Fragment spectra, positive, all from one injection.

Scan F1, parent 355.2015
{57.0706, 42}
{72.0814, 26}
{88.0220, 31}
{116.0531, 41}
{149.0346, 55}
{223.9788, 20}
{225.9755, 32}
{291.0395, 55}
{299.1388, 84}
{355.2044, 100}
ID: Ion formula probably C21H27N2O3+. Observed at 626 s.

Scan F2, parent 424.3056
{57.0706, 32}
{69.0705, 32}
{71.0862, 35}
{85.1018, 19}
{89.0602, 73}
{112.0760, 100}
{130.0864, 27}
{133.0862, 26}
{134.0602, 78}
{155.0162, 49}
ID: Ion formula probably C24H42NO5+. (p = 0.84). Observed at 630 s.
Peak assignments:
m/z 134.0602 C8H8NO+
m/z 130.0864 C6H12NO2+
m/z 112.0760 C6H10NO+
m/z 85.1018 C6H13+
m/z 71.0862 C5H11+
m/z 69.0705 C5H9+
m/z 57.0706 C4H9+

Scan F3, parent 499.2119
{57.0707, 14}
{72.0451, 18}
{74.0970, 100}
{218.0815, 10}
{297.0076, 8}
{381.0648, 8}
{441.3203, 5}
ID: Small ions: 74.0970 C4H12N+, 72.0451 C3H6NO+. Observed at 623 s.

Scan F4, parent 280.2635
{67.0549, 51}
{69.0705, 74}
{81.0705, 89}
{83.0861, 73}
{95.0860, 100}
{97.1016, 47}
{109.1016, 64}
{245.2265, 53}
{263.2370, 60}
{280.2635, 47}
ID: Ion formula C18H34NO+; adduct and structure open. Likely class: Fatty Acyls. (p = 1.00). Observed at 633 s.
Peak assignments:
m/z 280.2635 precursor
m/z 263.2370 C18H31O+
m/z 245.2265 C18H29+
m/z 109.1016 C8H13+
m/z 97.1016 C7H13+
m/z 95.0860 C7H11+
m/z 83.0861 C6H11+
m/z 81.0705 C6H9+
m/z 69.0705 C5H9+
m/z 67.0549 C5H7+

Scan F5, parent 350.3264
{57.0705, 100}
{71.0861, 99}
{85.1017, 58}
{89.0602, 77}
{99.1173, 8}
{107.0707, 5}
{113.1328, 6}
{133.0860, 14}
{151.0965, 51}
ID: [M+NH4]+ of C19H40O4; a weak lead is 2-[2-(2-tridecoxyethoxy)ethoxy]ethanol, CCCCCCCCCCCCCOCCOCCOCCO or something close to it. Likely class: Organooxygen compounds. (p = 0.57). Observed at 628 s.
Structure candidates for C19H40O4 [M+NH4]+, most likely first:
2-[2-(2-tridecoxyethoxy)ethoxy]ethanol, CCCCCCCCCCCCCOCCOCCOCCO: 57%
2-[2-[2-(11-methyldodecoxy)ethoxy]ethoxy]ethanol, CC(C)CCCCCCCCCCOCCOCCOCCO: 7%
not listed: 36%
Peak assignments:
m/z 151.0965 C6H15O4+
m/z 113.1328 C8H17+
m/z 107.0707 C4H11O3+
m/z 99.1173 C7H15+
m/z 85.1017 C6H13+
m/z 71.0861 C5H11+
m/z 57.0705 C4H9+

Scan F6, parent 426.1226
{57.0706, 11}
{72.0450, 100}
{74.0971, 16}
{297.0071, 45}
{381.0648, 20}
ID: Candidate ion formulas, none certain: C19H24NO8S+, score 0.27. Losses from the precursor: C2H7N to 381.0648. Small ions: 74.0971 C4H12N+, 72.0450 C3H6NO+. Observed at 622 s.

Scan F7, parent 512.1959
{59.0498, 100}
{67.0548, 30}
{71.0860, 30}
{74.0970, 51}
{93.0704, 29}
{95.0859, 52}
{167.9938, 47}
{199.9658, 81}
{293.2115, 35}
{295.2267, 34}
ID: Small ions: 95.0859 C7H11+, 93.0704 C7H9+, 74.0970 C4H12N+, 71.0860 C5H11+, 67.0548 C5H7+, 59.0498 C3H7O+. Observed at 627 s.

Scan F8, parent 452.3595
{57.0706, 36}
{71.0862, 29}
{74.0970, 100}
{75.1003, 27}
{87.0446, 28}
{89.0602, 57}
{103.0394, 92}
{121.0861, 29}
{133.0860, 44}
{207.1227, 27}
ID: Small ions: 133.0860 C6H13O3+, 121.0861 C5H13O3+, 103.0394 C4H7O3+, 89.0602 C4H9O2+, 87.0446 C4H7O2+, 74.0970 C4H12N+, 71.0862 C5H11+. Commonly read as 133.0860 (polyethylene glycol unit), 89.0602 (polyethylene glycol unit), though other structures fit. Observed at 636 s.

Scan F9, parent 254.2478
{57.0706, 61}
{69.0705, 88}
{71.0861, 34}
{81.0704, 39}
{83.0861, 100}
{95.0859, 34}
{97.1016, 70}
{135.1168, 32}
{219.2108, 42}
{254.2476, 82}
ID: Likely formula C16H31NO ([M+H]+, ion C16H32NO+). Likely class: Fatty Acyls. (p = 0.75). Observed at 626 s.
Peak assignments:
m/z 254.2476 precursor
m/z 219.2108 C16H27+
m/z 135.1168 C10H15+
m/z 97.1016 C7H13+
m/z 95.0859 C7H11+
m/z 83.0861 C6H11+
m/z 81.0704 C6H9+
m/z 71.0861 C5H11+
m/z 69.0705 C5H9+
m/z 57.0706 C4H9+

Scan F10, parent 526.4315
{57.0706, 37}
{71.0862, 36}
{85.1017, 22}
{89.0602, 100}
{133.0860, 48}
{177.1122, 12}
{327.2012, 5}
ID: [M+NH4]+ of C27H56O8; a weak lead is CCCCCCCCCCCCCOCCOCCOCCOCCOCCOCCOCCO or something close to it. Likely class: Organooxygen compounds. (p = 0.69). Observed at 630 s.
Structure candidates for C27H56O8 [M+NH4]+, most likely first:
CCCCCCCCCCCCCOCCOCCOCCOCCOCCOCCOCCO: 69%
CC(C)CCCCCCCCCCOCCOCCOCCOCCOCCOCCOCCO: 4%
not listed: 27%
Peak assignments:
m/z 85.1017 C6H13+
m/z 71.0862 C5H11+
m/z 57.0706 C4H9+

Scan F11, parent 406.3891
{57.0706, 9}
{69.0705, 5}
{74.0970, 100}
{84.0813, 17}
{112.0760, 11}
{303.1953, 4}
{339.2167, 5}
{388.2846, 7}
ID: Small ions: 112.0760 C6H10NO+, 84.0813 C5H10N+, 74.0970 C4H12N+. Commonly read as 84.0813 (lysine or pipecolate immonium), though other structures fit. Observed at 624 s.

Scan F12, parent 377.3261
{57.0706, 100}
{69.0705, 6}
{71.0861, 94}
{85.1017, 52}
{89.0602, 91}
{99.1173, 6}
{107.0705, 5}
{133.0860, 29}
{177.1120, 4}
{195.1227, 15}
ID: [M+H]+ of C21H44O5; a weak lead is 2-[2-[2-(2-tridecoxyethoxy)ethoxy]ethoxy]ethanol, CCCCCCCCCCCCCOCCOCCOCCOCCO or something close to it. Likely class: Organooxygen compounds. (p = 0.58). Observed at 625 s.
Structure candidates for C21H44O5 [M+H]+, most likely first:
2-[2-[2-(2-tridecoxyethoxy)ethoxy]ethoxy]ethanol, CCCCCCCCCCCCCOCCOCCOCCOCCO: 58%
not listed: 42%
Peak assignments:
m/z 195.1227 C8H19O5+
m/z 107.0705 C4H11O3+
m/z 99.1173 C7H15+
m/z 85.1017 C6H13+
m/z 71.0861 C5H11+
m/z 69.0705 C5H9+
m/z 57.0706 C4H9+

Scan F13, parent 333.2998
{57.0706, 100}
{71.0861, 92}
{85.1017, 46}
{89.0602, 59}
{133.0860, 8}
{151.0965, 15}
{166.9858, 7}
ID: [M+H]+ of C19H40O4; a weak lead is 2-[2-(2-tridecoxyethoxy)ethoxy]ethanol, CCCCCCCCCCCCCOCCOCCOCCO or something close to it. Likely class: Organooxygen compounds. (p = 0.64). Observed at 627 s.
Structure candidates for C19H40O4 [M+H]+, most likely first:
2-[2-(2-tridecoxyethoxy)ethoxy]ethanol, CCCCCCCCCCCCCOCCOCCOCCO: 64%
2-[2-[2-(11-methyldodecoxy)ethoxy]ethoxy]ethanol, CC(C)CCCCCCCCCCOCCOCCOCCO: 4%
not listed: 32%
Peak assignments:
m/z 151.0965 C6H15O4+
m/z 85.1017 C6H13+
m/z 71.0861 C5H11+
m/z 57.0706 C4H9+

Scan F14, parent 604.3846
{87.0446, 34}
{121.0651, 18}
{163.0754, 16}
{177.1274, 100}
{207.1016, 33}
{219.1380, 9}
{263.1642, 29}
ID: Tentatively Cc1cc(CCC(=O)OCCOCCOCCOC(=O)CCc2cc(C)c(O)c(C(C)(C)C)c2)cc(C(C)(C)C)c1O (C34H50O8, [M+NH4]+). Likely class: Benzene and substituted derivatives. (p = 0.52). Observed at 625 s.
Structure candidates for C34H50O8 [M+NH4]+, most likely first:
Cc1cc(CCC(=O)OCCOCCOCCOC(=O)CCc2cc(C)c(O)c(C(C)(C)C)c2)cc(C(C)(C)C)c1O: 52%
not listed: 48%
Peak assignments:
m/z 263.1642 C16H23O3+
m/z 219.1380 C14H19O2+
m/z 207.1016 C12H15O3+
m/z 177.1274 C12H17O+
m/z 163.0754 C10H11O2+
m/z 121.0651 C8H9O+
m/z 87.0446 C4H7O2+

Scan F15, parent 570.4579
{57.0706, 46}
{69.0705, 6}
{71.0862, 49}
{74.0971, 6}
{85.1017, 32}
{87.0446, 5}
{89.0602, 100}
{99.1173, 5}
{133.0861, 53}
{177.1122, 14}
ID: [M+NH4]+ of C29H60O9; a weak lead is CCCCCCCCCCCCCOCCOCCOCCOCCOCCOCCOCCOCCO or something close to it. Likely class: Organooxygen compounds. (p = 0.52). Observed at 624 s.
Structure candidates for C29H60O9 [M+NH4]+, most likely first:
CCCCCCCCCCCCCOCCOCCOCCOCCOCCOCCOCCOCCO: 41%
CC(C)CCCCCCCCCCOCCOCCOCCOCCOCCOCCOCCOCCO: 10%
not listed: 49%
Peak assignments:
m/z 177.1122 C8H17O4+
m/z 133.0861 C6H13O3+
m/z 99.1173 C7H15+
m/z 89.0602 C4H9O2+
m/z 87.0446 C4H7O2+
m/z 85.1017 C6H13+
m/z 71.0862 C5H11+
m/z 69.0705 C5H9+
m/z 57.0706 C4H9+

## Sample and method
Instrument: Q Exactive HF
Preparation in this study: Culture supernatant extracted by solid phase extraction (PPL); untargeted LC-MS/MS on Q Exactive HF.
Extract: solid phase extraction (PPL)
Material: culture supernatant
Dataset: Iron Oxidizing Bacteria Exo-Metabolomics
Tags: Non-targeted Metabolomics, Iron Oxidizing Bacteria, Exo-Metabolome
